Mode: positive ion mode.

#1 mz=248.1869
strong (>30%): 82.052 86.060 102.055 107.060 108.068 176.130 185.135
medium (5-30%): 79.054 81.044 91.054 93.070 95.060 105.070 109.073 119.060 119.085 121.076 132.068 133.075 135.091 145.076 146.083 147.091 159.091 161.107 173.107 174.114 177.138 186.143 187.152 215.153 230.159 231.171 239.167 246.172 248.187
By mass alone: 107.060 C6H7N2+, 102.055 C4H8NO2+, 95.060 C5H7N2+, 86.060 C4H8NO+, 81.044 C4H5N2+. Observed at 380 s.

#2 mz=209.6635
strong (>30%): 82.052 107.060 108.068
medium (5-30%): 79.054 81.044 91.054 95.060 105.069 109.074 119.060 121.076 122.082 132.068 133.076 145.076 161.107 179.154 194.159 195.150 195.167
Unknown. Observed at 380 s.

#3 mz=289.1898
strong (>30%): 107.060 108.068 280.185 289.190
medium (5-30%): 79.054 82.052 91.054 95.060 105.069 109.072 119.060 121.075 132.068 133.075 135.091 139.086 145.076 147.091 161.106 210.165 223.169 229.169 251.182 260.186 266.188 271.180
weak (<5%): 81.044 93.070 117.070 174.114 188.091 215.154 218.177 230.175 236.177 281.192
C17H25N2O2+; most likely C17H24N2O2 as [M+H]+. No structure assigned. (p = 0.78). Observed at 381 s.
Peaks: 79.054 = C6H7+; 81.044 = C4H5N2+; 91.054 = C7H7+; 93.070 = C7H9+; 95.060 = C5H7N2+; 105.069 = C8H9+; 107.060 = C6H7N2+; 117.070 = C9H9+; 119.060 = C7H7N2+; 139.086 = C7H11N2O+; 223.169 = C14H23O2+; 229.169 = C15H21N2+; 271.180 = C17H23N2O+; 289.190 = precursor

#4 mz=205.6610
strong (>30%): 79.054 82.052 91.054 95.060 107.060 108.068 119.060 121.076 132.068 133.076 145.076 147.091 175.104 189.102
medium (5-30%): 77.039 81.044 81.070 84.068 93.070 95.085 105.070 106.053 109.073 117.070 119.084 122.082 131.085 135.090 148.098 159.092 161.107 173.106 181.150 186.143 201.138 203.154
Unknown. Observed at 381 s.

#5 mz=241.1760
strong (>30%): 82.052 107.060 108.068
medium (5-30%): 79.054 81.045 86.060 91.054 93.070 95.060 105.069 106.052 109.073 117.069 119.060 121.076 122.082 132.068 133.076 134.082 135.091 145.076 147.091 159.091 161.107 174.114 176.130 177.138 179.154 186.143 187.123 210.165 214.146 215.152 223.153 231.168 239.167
No annotation. Observed at 381 s.

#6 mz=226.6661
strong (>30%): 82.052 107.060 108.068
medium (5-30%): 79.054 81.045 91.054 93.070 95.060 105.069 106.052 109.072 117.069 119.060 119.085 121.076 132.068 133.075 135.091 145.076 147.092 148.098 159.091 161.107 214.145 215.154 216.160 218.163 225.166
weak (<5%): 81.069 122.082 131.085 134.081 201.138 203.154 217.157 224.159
Unassigned. Observed at 383 s.

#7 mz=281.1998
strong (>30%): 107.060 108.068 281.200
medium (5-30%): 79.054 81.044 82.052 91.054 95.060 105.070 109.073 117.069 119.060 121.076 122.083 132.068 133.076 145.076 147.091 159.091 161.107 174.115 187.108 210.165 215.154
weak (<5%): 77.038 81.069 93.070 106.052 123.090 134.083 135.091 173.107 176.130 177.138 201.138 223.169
By mass alone: 105.070 C8H9+, 95.060 C5H7N2+, 91.054 C7H7+, 81.044 C4H5N2+, 79.054 C6H7+. Tentative formulas, best first: C19H25N2+ 0.30. Observed at 383 s.

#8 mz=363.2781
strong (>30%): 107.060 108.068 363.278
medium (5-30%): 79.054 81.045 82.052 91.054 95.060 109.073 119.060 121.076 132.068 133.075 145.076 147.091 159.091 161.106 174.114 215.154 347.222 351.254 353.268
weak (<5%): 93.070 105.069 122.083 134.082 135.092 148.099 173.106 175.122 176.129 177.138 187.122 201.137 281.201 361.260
Tentative formulas, best first: C25H35N2+ 0.57. The first would be C25H34N2 as [M+H]+. Assuming C25H35N2+: assigned ions: 281.201 C19H25N2+, 201.137 C13H17N2+, 187.122 C12H15N2+, 177.138 C11H17N2+, 173.106 C11H13N2+, 119.060 C7H7N2+, 107.060 C6H7N2+, 105.069 C8H9+, 95.060 C5H7N2+, 91.054 C7H7+, 81.045 C4H5N2+, 79.054 C6H7+. Observed at 385 s.

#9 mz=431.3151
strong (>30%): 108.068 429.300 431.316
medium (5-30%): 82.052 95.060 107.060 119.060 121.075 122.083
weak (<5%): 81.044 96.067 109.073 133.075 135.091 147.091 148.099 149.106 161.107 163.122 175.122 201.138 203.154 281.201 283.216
By mass alone: 119.060 C7H7N2+, 107.060 C6H7N2+, 95.060 C5H7N2+, 81.044 C4H5N2+. Observed at 386 s.

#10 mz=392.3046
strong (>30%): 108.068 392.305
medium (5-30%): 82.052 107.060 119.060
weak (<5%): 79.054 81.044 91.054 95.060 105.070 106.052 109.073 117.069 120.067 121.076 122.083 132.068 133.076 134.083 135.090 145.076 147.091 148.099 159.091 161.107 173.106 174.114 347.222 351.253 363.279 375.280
Tentative formulas, best first: C26H38N3+ 0.83. The first would be C26H37N3 as [M+H]+. Assuming C26H38N3+: fragment formulas: 375.280 C26H35N2+, 173.106 C11H13N2+, 119.060 C7H7N2+, 107.060 C6H7N2+, 105.070 C8H9+, 95.060 C5H7N2+, 91.054 C7H7+, 81.044 C4H5N2+, 79.054 C6H7+. Observed at 386 s.

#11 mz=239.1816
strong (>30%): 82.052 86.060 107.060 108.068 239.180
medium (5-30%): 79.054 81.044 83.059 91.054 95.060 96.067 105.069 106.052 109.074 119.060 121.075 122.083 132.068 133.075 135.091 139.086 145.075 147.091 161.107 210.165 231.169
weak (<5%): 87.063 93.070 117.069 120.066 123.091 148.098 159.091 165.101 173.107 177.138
By mass alone: 79.054 C6H7+. Observed at 387 s.

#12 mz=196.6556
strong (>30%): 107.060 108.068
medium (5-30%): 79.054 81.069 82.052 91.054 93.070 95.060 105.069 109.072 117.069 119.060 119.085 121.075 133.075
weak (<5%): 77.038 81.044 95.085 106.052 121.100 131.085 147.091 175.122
No confident match or formula. Observed at 388 s.

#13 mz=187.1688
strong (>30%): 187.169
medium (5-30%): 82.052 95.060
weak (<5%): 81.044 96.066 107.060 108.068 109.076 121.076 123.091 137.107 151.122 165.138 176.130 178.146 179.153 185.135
Unknown. Observed at 388 s.

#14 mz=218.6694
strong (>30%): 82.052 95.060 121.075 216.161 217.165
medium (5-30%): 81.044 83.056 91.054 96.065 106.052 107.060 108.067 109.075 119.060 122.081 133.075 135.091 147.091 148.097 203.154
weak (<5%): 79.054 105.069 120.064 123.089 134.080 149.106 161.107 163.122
No confident match or formula. Observed at 388 s.

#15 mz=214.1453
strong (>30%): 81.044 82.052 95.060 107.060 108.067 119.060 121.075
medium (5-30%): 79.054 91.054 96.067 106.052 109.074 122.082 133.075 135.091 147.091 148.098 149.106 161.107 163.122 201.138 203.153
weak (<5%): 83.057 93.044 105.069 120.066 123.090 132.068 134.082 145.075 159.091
By mass alone: 79.054 C6H7+. Observed at 388 s.

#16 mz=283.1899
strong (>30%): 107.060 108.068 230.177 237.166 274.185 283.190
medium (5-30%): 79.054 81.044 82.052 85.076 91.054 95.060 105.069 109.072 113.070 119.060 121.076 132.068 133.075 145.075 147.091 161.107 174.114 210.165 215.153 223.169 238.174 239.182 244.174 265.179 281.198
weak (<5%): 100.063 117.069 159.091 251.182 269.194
Losses from the precursor: C2H4O2 to 223.169. By mass alone: 119.060 C7H7N2+, 107.060 C6H7N2+, 105.069 C8H9+, 95.060 C5H7N2+, 91.054 C7H7+, 85.076 C4H9N2+, 81.044 C4H5N2+, 79.054 C6H7+. Observed at 390 s.

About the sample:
Source: Spongionella (sponge)
Study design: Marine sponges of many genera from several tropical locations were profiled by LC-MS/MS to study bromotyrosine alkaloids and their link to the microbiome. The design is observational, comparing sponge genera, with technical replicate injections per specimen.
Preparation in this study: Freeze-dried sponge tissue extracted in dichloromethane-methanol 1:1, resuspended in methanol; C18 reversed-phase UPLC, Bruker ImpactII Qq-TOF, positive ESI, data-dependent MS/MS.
Material: frozen sponge tissue
Setting: Solomon Islands
Method: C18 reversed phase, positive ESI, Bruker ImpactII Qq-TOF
Extract: dichloromethane-methanol (1:1)
Data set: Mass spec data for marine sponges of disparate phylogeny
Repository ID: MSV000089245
